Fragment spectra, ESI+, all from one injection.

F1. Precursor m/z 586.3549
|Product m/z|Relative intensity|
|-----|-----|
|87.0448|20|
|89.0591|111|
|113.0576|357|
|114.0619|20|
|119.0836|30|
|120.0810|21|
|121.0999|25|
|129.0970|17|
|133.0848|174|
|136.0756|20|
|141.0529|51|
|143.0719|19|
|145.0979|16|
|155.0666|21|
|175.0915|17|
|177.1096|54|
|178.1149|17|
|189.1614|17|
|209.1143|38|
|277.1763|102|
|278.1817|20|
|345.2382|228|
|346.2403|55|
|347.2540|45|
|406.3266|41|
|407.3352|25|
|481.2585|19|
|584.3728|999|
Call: Best ion formula, uncertain: C31H48N5O6+. A better scan would help confirm this. It comes off at 282 s.

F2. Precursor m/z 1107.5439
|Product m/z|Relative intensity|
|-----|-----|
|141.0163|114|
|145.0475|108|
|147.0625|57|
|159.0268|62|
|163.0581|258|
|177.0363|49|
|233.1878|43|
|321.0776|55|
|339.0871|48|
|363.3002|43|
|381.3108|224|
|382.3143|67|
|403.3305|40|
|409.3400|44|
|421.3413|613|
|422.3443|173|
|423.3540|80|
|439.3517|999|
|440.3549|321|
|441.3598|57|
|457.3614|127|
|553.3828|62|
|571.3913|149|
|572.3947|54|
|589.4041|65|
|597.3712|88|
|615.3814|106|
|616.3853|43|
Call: [M+H]+ of C53H86O24; a weak lead is Soyasaponin A2, CC1(C)CC2C3=CCC4C5(C)CCC(OC6OC(C(=O)O)C(O)C(O)C6OC6OC(CO)C(O)C(O)C6O)C(C)(CO)C5CCC4(C)C3(C)CCC2(C)C(OC2OCC(O)C(OC3OC(CO)C(O)C(O)C3O)C2O)C1O or something close to it. Likely class: Organooxygen compounds. Confidence 0.56. It comes off at 286 s.
Candidates for C53H86O24 [M+H]+, with the chance of each: Soyasaponin A2, CC1(C)CC2C3=CCC4C5(C)CCC(OC6OC(C(=O)O)C(O)C(O)C6OC6OC(CO)C(O)C(O)C6O)C(C)(CO)C5CCC4(C)C3(C)CCC2(C)C(OC2OCC(O)C(OC3OC(CO)C(O)C(O)C3O)C2O)C1O 0.56; CC1(C)CC2C3=CCC4C5(C)CCC(OC6OC(C(=O)O)C(O)C(O)C6OC6OC(CO)C(O)C(O)C6O)C(C)(CO)C5CCC4(C)C3(C)CCC2(C)C(OC2OCC(O)C(O)C2OC2OC(CO)C(O)C(O)C2O)C1O 0.15; CC1(C)CC2C3=CCC4C5(C)CCC(OC6OC(C(=O)O)C(O)C(O)C6OC6OC(CO)C(O)C(O)C6OC6OC(CO)C(O)C(O)C6O)C(C)(CO)C5CCC4(C)C3(C)CCC2(C)C(OC2OCC(O)C(O)C2O)C1O 0.10; none of these 0.19
Peaks: 615.3814 C36H55O8+; 439.3517 C30H47O2+; 421.3413 C30H45O+; 403.3305 C30H43+; 381.3108 C27H41O+; 363.3002 C27H39+; 339.0871 C19H15O6+; 233.1878 C16H25O+; 163.0581 C6H11O5+; 159.0268 C6H7O5+; 145.0475 C6H9O4+; 141.0163 C6H5O4+

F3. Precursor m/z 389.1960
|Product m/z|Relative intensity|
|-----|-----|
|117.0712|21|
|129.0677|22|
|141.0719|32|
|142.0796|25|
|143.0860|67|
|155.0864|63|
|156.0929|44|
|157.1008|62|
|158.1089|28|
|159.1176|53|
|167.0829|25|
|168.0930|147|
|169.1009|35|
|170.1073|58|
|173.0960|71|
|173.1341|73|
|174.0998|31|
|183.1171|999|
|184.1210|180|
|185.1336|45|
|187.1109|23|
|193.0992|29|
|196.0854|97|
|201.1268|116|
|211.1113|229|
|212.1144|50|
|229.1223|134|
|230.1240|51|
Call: Ion C22H29O6+, likely [M+H]+ of C22H28O6; structure open. Confidence 0.84. It comes off at 370 s.
Peaks: 229.1223 C15H17O2+; 211.1113 C15H15O+; 201.1268 C14H17O+; 185.1336 C14H17+; 183.1171 C14H15+; 173.1341 C13H17+; 173.0960 C12H13O+; 159.1176 C12H15+; 157.1008 C12H13+; 155.0864 C12H11+; 143.0860 C11H11+

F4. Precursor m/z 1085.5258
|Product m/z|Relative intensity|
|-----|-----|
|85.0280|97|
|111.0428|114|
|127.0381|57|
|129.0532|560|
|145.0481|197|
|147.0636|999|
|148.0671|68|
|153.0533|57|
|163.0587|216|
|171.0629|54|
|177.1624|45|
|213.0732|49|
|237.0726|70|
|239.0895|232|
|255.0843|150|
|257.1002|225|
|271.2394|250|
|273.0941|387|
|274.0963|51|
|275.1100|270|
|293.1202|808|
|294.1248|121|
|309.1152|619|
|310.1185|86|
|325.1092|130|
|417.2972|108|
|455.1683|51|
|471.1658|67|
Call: [M+H]+ of C50H84O25; probably Capsianoside ii, C=CC(C)(CCC=C(C)CCC=C(C)CCC=C(C)COC1OC(C)C(O)C(OC2OC(COC3OC(C)C(O)C(O)C3O)C(O)C(O)C2O)C1O)OC1OC(CO)C(O)C(O)C1OC1OC(CO)C(O)C(O)C1O or a near isomer. Likely class: Prenol lipids. Confidence 0.75. It comes off at 298 s.
Candidates for C50H84O25 [M+H]+, with the chance of each: Capsianoside ii, C=CC(C)(CCC=C(C)CCC=C(C)CCC=C(C)COC1OC(C)C(O)C(OC2OC(COC3OC(C)C(O)C(O)C3O)C(O)C(O)C2O)C1O)OC1OC(CO)C(O)C(O)C1OC1OC(CO)C(O)C(O)C1O 0.75; C=CC(C)(CCC=C(C)CCC=C(C)CCC=C(C)COC1OC(COC2OC(C)C(O)C(O)C2O)C(OC2OC(C)C(O)C(O)C2O)C(O)C1O)OC1OC(CO)C(O)C(O)C1OC1OC(CO)C(O)C(O)C1O 0.07; none of these 0.18
Peaks: 417.2972 C26H41O4+; 275.1100 C12H19O7+; 273.0941 C12H17O7+; 271.2394 C20H31+; 257.1002 C12H17O6+; 255.0843 C12H15O6+; 239.0895 C12H15O5+; 237.0726 C12H13O5+; 213.0732 C10H13O5+; 177.1624 C13H21+; 163.0587 C6H11O5+; 153.0533 C8H9O3+; 147.0636 C6H11O4+; 145.0481 C6H9O4+; 129.0532 C6H9O3+; 127.0381 C6H7O3+; 111.0428 C6H7O2+; 85.0280 C4H5O2+

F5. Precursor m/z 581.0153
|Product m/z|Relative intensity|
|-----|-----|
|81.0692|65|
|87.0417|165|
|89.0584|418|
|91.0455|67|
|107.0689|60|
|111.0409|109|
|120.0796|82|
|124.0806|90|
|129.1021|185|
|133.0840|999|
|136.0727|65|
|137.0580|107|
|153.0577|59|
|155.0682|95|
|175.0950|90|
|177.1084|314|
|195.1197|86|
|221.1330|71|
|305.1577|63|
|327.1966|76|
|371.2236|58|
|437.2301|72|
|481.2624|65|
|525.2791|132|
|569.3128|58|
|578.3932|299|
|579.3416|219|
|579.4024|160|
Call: Low-mass fragments fit 107.0689 C4H11O3+, 89.0584 C4H9O2+. It comes off at 281 s.

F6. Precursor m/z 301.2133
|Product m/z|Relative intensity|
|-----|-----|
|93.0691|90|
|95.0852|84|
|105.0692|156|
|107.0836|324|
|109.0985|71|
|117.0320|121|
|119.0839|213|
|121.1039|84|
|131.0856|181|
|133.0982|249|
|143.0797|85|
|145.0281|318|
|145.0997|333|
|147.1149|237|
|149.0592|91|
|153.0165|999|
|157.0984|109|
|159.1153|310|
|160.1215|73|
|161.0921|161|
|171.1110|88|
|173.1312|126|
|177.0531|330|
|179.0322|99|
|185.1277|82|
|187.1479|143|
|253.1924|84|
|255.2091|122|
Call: Best ion formula, uncertain: C20H29O2+. Confidence 0.66. It comes off at 294 s.
Peaks: 255.2091 C19H27+ (CH2O2 lost); 253.1924 C19H25+ (CH4O2 lost); 187.1479 C14H19+; 173.1312 C13H17+; 159.1153 C12H15+; 149.0592 C9H9O2+; 147.1149 C11H15+; 145.0997 C11H13+; 145.0281 C9H5O2+; 131.0856 C10H11+; 119.0839 C9H11+; 117.0320 C8H5O+; 107.0836 C8H11+; 105.0692 C8H9+; 95.0852 C7H11+; 93.0691 C7H9+

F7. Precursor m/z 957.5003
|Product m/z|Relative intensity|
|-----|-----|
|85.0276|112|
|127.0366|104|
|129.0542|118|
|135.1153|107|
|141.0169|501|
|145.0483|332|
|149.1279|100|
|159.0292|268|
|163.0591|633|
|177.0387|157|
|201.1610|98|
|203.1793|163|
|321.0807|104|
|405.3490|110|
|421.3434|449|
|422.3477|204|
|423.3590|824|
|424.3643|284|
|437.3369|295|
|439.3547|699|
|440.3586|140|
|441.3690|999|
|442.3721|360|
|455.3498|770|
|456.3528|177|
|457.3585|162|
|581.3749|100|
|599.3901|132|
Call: Best ion formula, uncertain: C48H75O19+. What was isolated is the M+2 isotope of that ion. Confidence 0.67. It comes off at 338 s.

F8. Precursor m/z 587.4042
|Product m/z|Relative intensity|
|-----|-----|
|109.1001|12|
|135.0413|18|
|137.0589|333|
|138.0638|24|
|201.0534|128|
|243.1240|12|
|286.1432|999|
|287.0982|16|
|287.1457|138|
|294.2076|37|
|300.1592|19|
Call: Tentative formulas, best first: C34H55N2O6+, score 0.13. It comes off at 365 s.

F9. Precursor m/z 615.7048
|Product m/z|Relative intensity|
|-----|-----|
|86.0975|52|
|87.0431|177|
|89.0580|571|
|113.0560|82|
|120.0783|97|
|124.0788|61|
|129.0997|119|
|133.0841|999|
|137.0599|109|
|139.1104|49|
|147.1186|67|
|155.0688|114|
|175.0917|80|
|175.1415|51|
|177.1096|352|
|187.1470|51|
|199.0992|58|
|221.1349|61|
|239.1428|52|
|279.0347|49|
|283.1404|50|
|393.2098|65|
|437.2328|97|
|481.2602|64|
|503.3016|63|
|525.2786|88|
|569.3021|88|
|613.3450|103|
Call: Low-mass fragments fit 89.0580 C4H9O2+, 87.0431 C4H7O2+, 86.0975 C5H12N+. It comes off at 284 s.

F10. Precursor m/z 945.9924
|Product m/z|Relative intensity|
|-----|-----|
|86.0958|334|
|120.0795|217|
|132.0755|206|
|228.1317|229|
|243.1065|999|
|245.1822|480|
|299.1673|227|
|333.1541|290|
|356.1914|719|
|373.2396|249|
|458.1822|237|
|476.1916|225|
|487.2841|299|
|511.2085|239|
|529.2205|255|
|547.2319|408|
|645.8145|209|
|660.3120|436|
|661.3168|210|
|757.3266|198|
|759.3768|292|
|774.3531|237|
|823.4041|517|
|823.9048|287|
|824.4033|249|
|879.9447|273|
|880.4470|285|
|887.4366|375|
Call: Low-mass fragments fit 86.0958 C5H12N+. It comes off at 313 s.

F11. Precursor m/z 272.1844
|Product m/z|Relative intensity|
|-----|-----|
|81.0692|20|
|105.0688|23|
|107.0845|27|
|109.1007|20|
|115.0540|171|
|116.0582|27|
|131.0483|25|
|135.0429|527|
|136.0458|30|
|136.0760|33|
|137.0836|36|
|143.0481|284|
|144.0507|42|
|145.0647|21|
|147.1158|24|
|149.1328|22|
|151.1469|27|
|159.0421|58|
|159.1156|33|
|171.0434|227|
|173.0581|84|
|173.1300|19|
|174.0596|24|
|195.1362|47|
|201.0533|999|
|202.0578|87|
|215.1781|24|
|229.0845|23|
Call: Best ion formula, uncertain: C14H26NO4+. A better scan would help confirm this. Much of the strong signal is not assigned to this ion. It comes off at 334 s.

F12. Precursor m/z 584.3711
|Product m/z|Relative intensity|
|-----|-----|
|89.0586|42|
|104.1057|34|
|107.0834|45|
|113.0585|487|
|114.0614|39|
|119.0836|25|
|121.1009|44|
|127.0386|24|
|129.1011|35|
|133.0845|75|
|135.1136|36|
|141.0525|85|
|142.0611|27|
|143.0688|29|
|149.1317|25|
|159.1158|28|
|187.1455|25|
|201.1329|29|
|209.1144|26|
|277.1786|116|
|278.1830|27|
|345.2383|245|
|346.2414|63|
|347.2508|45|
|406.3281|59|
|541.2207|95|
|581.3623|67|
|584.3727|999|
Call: Low-mass fragments fit 104.1057 C5H14NO+, 89.0586 C4H9O2+. It comes off at 283 s.

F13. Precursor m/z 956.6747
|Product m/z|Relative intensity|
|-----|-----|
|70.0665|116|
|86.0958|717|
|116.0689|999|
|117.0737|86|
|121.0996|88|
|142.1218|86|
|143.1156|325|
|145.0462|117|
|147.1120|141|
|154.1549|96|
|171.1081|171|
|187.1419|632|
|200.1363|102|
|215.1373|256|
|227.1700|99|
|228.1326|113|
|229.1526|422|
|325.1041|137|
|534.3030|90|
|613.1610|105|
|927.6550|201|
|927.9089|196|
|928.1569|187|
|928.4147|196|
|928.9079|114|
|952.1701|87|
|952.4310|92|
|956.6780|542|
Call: Low-mass fragments fit 116.0689 C5H10NO2+, 86.0958 C5H12N+, 70.0665 C4H8N+. It comes off at 316 s.

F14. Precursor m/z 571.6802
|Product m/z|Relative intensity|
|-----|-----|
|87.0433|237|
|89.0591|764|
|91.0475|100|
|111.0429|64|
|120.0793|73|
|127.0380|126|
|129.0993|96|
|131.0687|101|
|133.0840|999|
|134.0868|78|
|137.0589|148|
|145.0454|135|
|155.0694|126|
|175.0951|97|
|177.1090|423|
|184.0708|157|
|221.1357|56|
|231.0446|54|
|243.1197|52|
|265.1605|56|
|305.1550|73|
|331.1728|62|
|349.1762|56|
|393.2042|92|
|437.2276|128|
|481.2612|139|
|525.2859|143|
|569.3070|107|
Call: Low-mass fragments fit 89.0591 C4H9O2+, 87.0433 C4H7O2+. It comes off at 280 s.

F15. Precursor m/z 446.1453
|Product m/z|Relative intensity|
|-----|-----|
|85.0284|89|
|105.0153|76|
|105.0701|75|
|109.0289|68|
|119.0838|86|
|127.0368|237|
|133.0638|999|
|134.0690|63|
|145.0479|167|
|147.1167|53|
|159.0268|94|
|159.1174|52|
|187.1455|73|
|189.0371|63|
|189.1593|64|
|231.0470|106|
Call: No annotation. It comes off at 327 s.

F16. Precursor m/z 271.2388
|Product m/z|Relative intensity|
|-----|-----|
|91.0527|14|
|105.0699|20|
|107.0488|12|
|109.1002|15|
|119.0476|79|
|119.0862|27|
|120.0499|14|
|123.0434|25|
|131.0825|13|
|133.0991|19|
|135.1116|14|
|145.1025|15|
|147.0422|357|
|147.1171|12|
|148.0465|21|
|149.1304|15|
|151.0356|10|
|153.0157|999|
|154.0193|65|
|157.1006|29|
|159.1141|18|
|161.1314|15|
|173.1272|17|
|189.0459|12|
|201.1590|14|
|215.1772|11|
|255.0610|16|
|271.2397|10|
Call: Best ion formula, uncertain: C20H31+. A better scan would help confirm this. Much of the strong signal is not assigned to this ion. It comes off at 287 s.

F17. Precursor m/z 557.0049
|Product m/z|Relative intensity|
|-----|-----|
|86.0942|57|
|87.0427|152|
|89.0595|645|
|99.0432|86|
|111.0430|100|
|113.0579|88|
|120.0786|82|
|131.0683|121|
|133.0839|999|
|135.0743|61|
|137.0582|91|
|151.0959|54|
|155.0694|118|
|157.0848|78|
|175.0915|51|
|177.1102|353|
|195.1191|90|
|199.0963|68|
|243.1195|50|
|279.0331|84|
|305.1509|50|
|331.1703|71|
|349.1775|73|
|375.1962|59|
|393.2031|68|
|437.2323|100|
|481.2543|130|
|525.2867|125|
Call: Low-mass fragments fit 89.0595 C4H9O2+, 87.0427 C4H7O2+. It comes off at 279 s.

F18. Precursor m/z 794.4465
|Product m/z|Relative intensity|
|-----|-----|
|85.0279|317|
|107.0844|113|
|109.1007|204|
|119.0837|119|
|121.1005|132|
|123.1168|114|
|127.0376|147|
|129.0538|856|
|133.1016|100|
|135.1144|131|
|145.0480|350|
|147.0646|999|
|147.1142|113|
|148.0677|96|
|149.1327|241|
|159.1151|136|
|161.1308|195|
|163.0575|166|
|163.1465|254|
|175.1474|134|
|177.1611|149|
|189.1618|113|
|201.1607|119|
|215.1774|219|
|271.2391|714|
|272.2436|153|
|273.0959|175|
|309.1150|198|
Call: [M+NH4]+ of C38H64O16; probably Hexsose + Hexsose-deoxyHexose + C20H32, C=CC(C)(CCC=C(C)CCC=C(C)CCC=C(C)COC1OC(CO)C(O)C(O)C1O)OC1OC(CO)C(OC2OC(C)C(O)C(O)C2O)C(O)C1O or a near isomer. Likely class: Prenol lipids. Confidence 0.85. It comes off at 324 s.
Peaks: 273.0959 C12H17O7+; 271.2391 C20H31+; 215.1774 C16H23+; 189.1618 C14H21+; 175.1474 C13H19+; 163.1465 C12H19+; 161.1308 C12H17+; 159.1151 C12H15+; 149.1327 C11H17+; 147.0646 C6H11O4+; 145.0480 C6H9O4+; 133.1016 C10H13+; 129.0538 C6H9O3+; 127.0376 C6H7O3+; 123.1168 C9H15+; 121.1005 C9H13+; 119.0837 C9H11+; 109.1007 C8H13+; 107.0844 C8H11+; 85.0279 C4H5O2+

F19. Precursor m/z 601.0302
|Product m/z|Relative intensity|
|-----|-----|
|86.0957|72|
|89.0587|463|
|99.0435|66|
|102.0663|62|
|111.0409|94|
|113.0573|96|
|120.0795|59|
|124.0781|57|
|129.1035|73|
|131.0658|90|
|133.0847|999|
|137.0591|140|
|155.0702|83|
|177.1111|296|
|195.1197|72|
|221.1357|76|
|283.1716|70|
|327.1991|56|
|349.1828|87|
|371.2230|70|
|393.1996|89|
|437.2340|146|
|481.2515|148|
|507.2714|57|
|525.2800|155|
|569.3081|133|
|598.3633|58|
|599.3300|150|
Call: Low-mass fragments fit 89.0587 C4H9O2+, 86.0957 C5H12N+. It comes off at 282 s.

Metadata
Source given for the study: food metagenome
Mass spectrometer: maXis
This injection: extract: ethanol-water; material: food; method: C18 reverse phase, positive ESI, maXis Impact HD
Title: GFOP - Food - Plate1-26;28
Keywords: Food, Global FoodOmics, GFOP, Beverage
Accession: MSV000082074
